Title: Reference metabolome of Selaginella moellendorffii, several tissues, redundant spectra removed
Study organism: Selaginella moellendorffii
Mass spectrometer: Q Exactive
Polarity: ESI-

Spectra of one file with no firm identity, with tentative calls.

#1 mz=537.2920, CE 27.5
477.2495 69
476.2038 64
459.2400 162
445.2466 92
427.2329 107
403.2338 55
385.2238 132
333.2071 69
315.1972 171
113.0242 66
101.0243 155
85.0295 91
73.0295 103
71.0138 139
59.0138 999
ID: C25H45O12-; most likely C25H46O12 as [M-H]-. No structure assigned.
Peaks:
  445.2466 C22H37O9-
  403.2338 C20H35O8-
  385.2238 C20H33O7-
  113.0242 C5H5O3-
  101.0243 C4H5O3-
  85.0295 C4H5O2-
  73.0295 C3H5O2-
  71.0138 C3H3O2-
  59.0138 C2H3O2-
Structure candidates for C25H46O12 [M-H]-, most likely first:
  CC(CCC1C(C)CC(OC2OC(CO)C(O)C(O)C2O)CC1(C)C)OC1OC(CO)C(O)C(O)C1O 14%
  CC(CCC1(O)C(C)CC(O)CC1(C)C)OC1OC(CO)C(O)C(O)C1OC1OC(C)C(O)C(O)C1O 6%
  none of these 80%

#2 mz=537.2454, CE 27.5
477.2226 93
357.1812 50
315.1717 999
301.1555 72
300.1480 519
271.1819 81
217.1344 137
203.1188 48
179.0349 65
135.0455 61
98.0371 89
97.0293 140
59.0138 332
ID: Ion formula probably C26H37N2O10-.
Peaks:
  315.1717 C18H23N2O3-
  301.1555 C17H21N2O3-
  300.1480 C17H20N2O3-•
  271.1819 C17H23N2O-
  217.1344 C13H17N2O-
  203.1188 C12H15N2O-
  179.0349 C9H7O4-
  135.0455 C8H7O2-
  97.0293 C5H5O2-
  59.0138 C2H3O2-

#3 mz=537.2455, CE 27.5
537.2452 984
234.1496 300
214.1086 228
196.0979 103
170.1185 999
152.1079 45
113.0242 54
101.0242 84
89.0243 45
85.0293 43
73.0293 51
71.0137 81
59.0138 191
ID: Tentative formulas, best first: C26H37N2O10- (94% of fragment height). If right, neutral C26H38N2O10, [M-H]-. Assuming C26H37N2O10-: assigned ions: 234.1496 C14H20NO2-, 214.1086 C10H16NO4-, 196.0979 C10H14NO3-, 170.1185 C9H16NO2-, 152.1079 C9H14NO-, 113.0242 C5H5O3-, 101.0242 C4H5O3-, 89.0243 C3H5O3-, 85.0293 C4H5O2-, 73.0293 C3H5O2-, 71.0137 C3H3O2-, 59.0138 C2H3O2-.
